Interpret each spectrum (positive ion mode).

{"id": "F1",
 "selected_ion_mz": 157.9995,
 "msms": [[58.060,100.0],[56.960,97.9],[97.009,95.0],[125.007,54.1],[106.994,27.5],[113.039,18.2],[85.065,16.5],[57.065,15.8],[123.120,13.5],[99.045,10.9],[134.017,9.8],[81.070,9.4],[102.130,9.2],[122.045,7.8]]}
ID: No confident formula. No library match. tR 6.3 min.

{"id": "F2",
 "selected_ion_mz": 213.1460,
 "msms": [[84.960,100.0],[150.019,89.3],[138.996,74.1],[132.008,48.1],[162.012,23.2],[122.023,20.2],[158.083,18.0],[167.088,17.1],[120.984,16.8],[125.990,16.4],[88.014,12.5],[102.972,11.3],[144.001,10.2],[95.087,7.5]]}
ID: Tentative composition C12H21O3+. This spectrum alone may not be enough to confirm it. Some main peaks are unassigned, so the spectrum may be mixed. tR 6.5 min.

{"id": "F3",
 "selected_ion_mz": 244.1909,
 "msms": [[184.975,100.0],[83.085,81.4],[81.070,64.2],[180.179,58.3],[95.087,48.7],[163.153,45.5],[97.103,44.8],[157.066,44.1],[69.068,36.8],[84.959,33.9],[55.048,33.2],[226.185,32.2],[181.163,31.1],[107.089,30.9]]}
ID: The ion is C13H26NO3+. A better scan would help confirm this. Some main peaks are unassigned, so the spectrum may be mixed. tR 6.9 min.

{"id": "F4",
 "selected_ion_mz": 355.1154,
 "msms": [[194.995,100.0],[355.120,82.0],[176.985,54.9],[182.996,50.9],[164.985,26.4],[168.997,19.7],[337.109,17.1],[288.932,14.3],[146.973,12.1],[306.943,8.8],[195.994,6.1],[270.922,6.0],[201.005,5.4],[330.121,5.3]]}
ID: Precursor loses H2O to 337.109. Tentative formulas, best first: C12H23N2O8S+ (score 0.32, explains 61%). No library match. tR 7.0 min.

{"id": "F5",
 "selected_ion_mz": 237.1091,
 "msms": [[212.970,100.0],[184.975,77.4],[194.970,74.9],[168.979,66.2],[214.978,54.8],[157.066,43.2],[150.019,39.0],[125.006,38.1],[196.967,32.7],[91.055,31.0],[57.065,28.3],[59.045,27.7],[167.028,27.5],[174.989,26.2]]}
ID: No confident formula. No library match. tR 7.0 min.

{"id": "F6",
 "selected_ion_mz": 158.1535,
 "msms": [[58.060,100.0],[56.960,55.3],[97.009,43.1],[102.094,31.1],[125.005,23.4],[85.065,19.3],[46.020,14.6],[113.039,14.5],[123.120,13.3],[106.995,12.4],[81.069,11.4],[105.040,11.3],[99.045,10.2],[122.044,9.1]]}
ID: No confident formula. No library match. tR 7.2 min.

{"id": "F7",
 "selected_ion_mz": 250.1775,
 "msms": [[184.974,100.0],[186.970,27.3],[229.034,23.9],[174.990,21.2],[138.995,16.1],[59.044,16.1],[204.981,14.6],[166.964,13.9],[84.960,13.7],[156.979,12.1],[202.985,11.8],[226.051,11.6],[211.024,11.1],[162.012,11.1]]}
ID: Tentative composition C13H25NNaO2+. This ion alone may not settle the call. Some main peaks are unassigned, so the spectrum may be mixed. tR 7.3 min.

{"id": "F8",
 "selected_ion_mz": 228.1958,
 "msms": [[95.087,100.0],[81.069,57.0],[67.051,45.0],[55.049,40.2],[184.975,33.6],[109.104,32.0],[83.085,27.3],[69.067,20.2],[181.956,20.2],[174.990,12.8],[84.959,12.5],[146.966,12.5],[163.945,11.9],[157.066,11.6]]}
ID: Tentative composition C13H26NO2+. Some main peaks are unassigned, so the spectrum may be mixed. tR 7.3 min.

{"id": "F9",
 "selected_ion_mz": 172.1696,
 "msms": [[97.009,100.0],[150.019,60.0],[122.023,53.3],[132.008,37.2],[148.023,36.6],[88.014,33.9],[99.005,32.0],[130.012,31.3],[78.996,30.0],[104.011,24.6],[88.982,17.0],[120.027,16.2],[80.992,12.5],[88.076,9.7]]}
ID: Tentative composition C10H22NO+. Some main peaks are unassigned, so the spectrum may be mixed. tR 7.6 min.

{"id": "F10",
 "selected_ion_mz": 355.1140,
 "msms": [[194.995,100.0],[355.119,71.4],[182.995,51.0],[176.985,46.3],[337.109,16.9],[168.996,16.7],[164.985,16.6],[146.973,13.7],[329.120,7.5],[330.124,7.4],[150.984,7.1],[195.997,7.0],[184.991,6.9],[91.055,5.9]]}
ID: Small ions: 91.055 C7H7+. Tentative formulas, best first: C12H23N2O8S+ (score 0.08, explains 81%). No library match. tR 7.6 min.

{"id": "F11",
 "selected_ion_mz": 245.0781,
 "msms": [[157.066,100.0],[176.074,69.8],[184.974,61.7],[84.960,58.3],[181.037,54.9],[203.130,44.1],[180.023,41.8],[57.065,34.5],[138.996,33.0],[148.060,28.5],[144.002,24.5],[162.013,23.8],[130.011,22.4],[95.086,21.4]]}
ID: Tentative composition C12H14NaO4+. A better scan would help confirm this. Some main peaks are unassigned, so the spectrum may be mixed. tR 7.6 min.

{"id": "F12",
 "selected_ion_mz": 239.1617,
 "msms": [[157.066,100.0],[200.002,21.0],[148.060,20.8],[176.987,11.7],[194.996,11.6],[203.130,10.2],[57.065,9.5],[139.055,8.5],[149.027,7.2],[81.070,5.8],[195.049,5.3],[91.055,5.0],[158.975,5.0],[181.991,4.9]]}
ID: No confident formula. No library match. tR 7.8 min.

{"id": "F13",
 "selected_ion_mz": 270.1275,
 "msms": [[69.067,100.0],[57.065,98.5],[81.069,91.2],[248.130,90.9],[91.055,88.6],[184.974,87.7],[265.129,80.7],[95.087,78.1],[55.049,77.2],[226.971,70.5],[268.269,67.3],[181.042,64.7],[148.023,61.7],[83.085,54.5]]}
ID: Small ions: 95.087 C7H11+, 91.055 C7H7+, 83.085 C6H11+. Possible markers: 91.055 (benzyl or tropylium). No confident formula. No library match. tR 7.9 min.

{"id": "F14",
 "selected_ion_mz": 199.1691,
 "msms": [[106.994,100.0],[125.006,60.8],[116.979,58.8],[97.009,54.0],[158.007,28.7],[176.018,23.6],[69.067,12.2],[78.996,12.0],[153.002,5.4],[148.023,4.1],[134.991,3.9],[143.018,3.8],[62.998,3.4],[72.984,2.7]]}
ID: Tentative composition C12H23O2+. A better scan would help confirm this. Some main peaks are unassigned, so the spectrum may be mixed. tR 7.9 min.

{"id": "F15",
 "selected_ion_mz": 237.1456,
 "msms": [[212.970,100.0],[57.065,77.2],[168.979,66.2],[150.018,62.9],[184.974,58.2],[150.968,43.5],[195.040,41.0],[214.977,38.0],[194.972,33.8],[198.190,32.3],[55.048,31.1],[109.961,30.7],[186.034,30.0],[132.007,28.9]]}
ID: No confident formula. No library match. tR 8.1 min.

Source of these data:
Species: Taonia atomaria
Instrument: LCMS-qTOF
Study design: Surface metabolites of the brown alga Taonia atomaria were extracted by a brief methanol dip as part of the EMBRC-France EMPREINTES project.
Preparation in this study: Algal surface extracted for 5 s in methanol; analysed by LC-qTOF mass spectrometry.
Extract: methanol, 5 s surface dip
Material: algal surface extract
Project: Taonia atomaria EMPREINTES project
MassIVE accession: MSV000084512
